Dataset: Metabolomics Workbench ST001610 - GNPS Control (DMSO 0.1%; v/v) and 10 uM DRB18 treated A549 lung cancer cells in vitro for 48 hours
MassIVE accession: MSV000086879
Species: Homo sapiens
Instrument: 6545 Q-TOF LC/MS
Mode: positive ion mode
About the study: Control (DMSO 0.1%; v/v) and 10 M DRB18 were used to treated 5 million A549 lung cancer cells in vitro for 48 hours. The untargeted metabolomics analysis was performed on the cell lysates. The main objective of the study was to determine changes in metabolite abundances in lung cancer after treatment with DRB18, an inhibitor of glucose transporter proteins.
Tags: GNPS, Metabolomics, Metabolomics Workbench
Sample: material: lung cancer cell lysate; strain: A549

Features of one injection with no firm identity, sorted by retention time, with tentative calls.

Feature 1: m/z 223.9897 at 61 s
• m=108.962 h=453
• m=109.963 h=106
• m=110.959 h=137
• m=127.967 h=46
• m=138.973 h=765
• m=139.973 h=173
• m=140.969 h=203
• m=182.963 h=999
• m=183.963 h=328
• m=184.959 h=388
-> Reads as inorganic or metal-containing ion. (p = 0.80)

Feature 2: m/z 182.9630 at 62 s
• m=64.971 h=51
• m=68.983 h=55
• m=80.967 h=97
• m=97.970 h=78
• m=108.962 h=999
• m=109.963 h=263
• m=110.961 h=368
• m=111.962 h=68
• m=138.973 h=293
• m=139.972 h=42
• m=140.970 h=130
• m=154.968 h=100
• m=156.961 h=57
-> Reads as inorganic or metal-containing ion. (p = 0.80)

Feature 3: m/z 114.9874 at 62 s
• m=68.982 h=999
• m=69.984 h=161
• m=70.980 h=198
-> Reads as inorganic or metal-containing ion. (p = 0.80)

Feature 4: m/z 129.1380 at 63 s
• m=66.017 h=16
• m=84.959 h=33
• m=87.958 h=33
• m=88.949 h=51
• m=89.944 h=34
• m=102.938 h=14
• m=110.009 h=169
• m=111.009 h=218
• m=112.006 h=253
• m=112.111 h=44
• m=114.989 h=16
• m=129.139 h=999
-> Ion formula probably C7H17N2+.

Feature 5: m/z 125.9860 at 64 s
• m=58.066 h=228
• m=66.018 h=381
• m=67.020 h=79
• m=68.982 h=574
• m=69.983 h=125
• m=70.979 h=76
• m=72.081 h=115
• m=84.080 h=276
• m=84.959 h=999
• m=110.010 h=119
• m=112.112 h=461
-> No annotation.

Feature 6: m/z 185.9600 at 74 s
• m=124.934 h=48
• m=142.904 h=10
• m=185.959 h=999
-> Reads as inorganic or metal-containing ion. This scan alone may not settle the call. (p = 0.77)

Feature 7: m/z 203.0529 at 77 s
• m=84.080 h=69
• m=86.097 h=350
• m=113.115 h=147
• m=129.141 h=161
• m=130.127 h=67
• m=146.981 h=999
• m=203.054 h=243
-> Not annotated.

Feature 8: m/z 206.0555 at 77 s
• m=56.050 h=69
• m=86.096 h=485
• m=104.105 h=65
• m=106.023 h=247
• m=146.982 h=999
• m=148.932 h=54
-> [M+Na]+ of C5H14NO4P; best candidate, uncertain: Phosphocholine, C[N+](C)(C)CCOP(=O)([O-])O. (p = 0.57).
Peaks: 56.050: C3H6N+ (C2H8NaO4P lost); 86.096: C5H12N+ (H2NaO4P lost); 146.982: C2H5NaO4P+ (C3H9N lost)
Chance of each structure for C5H14NO4P [M+Na]+: 57% Phosphocholine, C[N+](C)(C)CCOP(=O)([O-])O; 43% not listed

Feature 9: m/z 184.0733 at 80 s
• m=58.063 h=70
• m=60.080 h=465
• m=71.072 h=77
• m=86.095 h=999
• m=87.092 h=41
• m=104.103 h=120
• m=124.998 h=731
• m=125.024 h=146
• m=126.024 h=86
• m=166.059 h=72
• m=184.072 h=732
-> Composition C7H15KNO2+; not identified further. This ion alone may not settle the call.

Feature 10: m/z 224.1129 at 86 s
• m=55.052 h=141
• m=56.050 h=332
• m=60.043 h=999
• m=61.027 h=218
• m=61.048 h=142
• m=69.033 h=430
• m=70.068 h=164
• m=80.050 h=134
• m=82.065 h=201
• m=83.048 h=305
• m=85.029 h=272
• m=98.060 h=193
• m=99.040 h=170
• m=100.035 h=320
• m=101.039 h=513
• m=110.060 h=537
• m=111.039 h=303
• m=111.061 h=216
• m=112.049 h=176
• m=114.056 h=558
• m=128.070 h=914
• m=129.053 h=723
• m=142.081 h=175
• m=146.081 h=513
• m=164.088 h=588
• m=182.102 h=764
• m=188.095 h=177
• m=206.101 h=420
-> Ion C8H18NO6+, likely [M+H]+ of C8H17NO6; structure open.

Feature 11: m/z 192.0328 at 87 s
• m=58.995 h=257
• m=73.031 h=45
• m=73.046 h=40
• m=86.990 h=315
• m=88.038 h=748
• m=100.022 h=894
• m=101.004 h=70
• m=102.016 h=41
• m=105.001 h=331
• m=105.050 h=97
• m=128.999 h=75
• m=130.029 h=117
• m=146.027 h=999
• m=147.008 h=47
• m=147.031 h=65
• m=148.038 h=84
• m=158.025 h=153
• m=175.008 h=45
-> Ion C6H10NO4S+, likely [M+H]+ of C6H9NO4S; structure open. Likely class: Carboxylic acids and derivatives. This scan alone may not settle the call. (p = 0.93).
Peaks: 58.995: C2H3S+ (C4H7NO4 lost); 86.990: C3H3OS+ (C3H7NO3 lost); 100.022: C4H6NS+ (C2H4O4 lost); 105.001: C3H5O2S+ (C3H5NO2 lost); 128.999: C5H5O2S+ (CH5NO2 lost); 146.027: C5H8NO2S+ (CH2O2 lost)
Chance of each structure for C6H9NO4S [M+H]+: 31% thiomorpholine-2,5-dicarboxylic acid, O=C(O)C1CSC(C(=O)O)CN1; 21% 2-methyl-1,3-thiazolidine-2,4-dicarboxylic acid, CC1(C(=O)O)NC(C(=O)O)CS1; 6% thiomorpholine-3,5-dicarboxylic acid, O=C(O)C1CSCC(C(=O)O)N1; 3% 2-(carboxymethyl)-1,3-thiazolidine-4-carboxylic acid, O=C(O)CC1NC(C(=O)O)CS1; 39% not listed

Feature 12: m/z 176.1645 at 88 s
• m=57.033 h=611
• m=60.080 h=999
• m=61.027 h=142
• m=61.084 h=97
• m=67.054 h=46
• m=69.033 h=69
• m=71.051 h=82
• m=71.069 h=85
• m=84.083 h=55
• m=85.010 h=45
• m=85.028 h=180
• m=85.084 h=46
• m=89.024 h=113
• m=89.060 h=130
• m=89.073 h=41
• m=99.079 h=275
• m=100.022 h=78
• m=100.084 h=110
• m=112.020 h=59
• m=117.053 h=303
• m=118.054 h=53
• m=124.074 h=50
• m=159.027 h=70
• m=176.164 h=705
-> Ion C9H22NO2+, likely [M+H]+ of C9H21NO2; structure open. This scan alone may not settle the call. (p = 0.76).
Peaks: 57.033: C3H5O+ (C6H17NO lost); 60.080: C3H10N+ (C6H12O2 lost); 67.054: C5H7+ (C4H15NO2 lost); 69.033: C4H5O+ (C5H17NO lost); 99.079: C6H11O+ (C3H11NO lost); 176.164: precursor
Chance of each structure for C9H18O2 [M+NH4]+: 11% Octyl formate, CCCCCCCCOC=O; 89% not listed

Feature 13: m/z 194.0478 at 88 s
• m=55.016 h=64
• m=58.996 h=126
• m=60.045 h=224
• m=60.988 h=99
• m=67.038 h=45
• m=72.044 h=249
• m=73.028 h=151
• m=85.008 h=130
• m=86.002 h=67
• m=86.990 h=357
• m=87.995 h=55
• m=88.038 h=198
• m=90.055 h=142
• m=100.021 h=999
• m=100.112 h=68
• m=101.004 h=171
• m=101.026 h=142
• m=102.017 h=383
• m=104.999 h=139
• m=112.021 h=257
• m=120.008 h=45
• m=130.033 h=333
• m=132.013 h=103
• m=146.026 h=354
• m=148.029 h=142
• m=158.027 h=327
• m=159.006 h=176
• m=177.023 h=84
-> Ion formula probably C6H12NO4S+. (p = 0.52).
Peaks: 60.045: C2H6NO+ (C4H6O3S lost); 72.044: C3H6NO+ (C3H6O3S lost); 73.028: C3H5O2+ (C3H7NO2S lost); 86.990: C3H3OS+ (C3H9NO3 lost); 90.055: C3H8NO2+ (C3H4O2S lost); 100.021: C4H6NS+ (C2H6O4 lost); 112.021: C5H6NS+ (CH6O4 lost); 146.026: C5H8NO2S+ (CH4O2 lost); 158.027: C6H8NO2S+ (2 H2O lost)
Chance of each structure for C6H11NO4S [M+H]+: 15% 2-(1,2-dihydroxyethyl)-1,3-thiazolidine-4-carboxylic acid, O=C(O)C1CSC(C(O)CO)N1; 3% S-(2-amino-3,3-dihydroxypropyl) 2-oxopropanethioate, CC(=O)C(=O)SCC(N)C(O)O; 3% S-(2-Carboxyethyl)-L-cysteine, NC(CSCCC(=O)O)C(=O)O; 79% not listed

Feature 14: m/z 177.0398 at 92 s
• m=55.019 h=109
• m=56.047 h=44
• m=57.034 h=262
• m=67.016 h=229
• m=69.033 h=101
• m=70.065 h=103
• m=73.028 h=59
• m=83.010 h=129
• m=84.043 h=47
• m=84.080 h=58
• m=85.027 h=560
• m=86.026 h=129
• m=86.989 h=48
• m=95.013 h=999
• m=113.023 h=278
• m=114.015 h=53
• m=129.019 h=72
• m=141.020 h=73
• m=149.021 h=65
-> Losses from the precursor: CH2O2 + H2O to 113.023. Small ions: 129.019 C5H5O4+, 113.023 C5H5O3+, 84.080 C5H10N+, 73.028 C3H5O2+, 57.034 C3H5O+, 55.019 C3H3O+. Formula candidates: C7H5N4O2+, score 0.08.

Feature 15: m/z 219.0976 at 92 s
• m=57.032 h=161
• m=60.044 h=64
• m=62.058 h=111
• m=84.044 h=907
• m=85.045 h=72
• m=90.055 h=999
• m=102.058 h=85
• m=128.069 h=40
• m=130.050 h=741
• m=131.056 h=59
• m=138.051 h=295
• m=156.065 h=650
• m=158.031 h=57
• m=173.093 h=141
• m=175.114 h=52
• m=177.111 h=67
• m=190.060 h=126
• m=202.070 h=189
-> Likely gamma-glutamyl-beta-alanine, NC(CCC(=O)NCCC(=O)O)C(=O)O (C8H14N2O5, [M+H]+). Likely class: Carboxylic acids and derivatives. (p = 0.75).
Peaks: 60.044: C2H6NO+ (C6H9NO4 lost); 84.044: C4H6NO+ (C4H9NO4 lost); 90.055: C3H8NO2+ (C5H7NO3 lost); 130.050: C5H8NO3+ (C3H7NO2 lost); 156.065: C7H10NO3+ (CH5NO2 lost); 173.093: C7H13N2O3+ (CH2O2 lost); 202.070: C8H12NO5+ (NH3 lost)
Chance of each structure for C8H14N2O5 [M+H]+: 75% gamma-glutamyl-beta-alanine, NC(CCC(=O)NCCC(=O)O)C(=O)O; 4% CC(NC(=O)CCC(N)C(=O)O)C(=O)O; 21% not listed

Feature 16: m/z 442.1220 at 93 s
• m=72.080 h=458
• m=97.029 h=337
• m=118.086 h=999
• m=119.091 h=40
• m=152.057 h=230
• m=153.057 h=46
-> Small ions: 118.086 C5H12NO2+, 97.029 C5H5O2+, 72.080 C4H10N+. Formula candidates: C19H21N3NaO8+, score 0.11.

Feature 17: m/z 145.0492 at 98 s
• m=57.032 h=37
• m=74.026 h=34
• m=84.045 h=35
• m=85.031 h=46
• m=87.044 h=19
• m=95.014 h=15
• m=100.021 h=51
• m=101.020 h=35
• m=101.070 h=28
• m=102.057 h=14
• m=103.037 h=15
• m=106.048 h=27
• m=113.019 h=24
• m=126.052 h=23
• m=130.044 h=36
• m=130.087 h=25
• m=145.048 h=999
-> Composition C6H9O4+; not identified further.

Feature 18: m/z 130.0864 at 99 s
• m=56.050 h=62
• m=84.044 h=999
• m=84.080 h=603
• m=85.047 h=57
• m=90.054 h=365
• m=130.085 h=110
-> [M+H]+ of C6H11NO2; best candidate, uncertain: Pipecolic acid, O=C(O)C1CCCCN1. Likely class: Carboxylic acids and derivatives. (p = 0.67).
Peaks: 56.050: C3H6N+ (C3H6O2 lost); 84.044: C4H6NO+ (C2H6O lost); 84.080: C5H10N+ (CH2O2 lost); 90.054: C3H8NO2+ (C3H4 lost); 130.085: precursor
Chance of each structure for C6H11NO2 [M+H]+: 67% Pipecolic acid, O=C(O)C1CCCCN1; 33% not listed

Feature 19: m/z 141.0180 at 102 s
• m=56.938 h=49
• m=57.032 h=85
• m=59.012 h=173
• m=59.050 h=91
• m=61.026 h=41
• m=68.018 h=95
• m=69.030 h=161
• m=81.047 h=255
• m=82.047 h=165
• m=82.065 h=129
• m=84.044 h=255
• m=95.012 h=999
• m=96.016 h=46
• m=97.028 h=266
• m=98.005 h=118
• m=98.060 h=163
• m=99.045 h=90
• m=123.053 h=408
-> Composition C6H5O4+; not identified further. This scan alone may not settle the call. Some main peaks are unassigned, so the spectrum may be mixed.
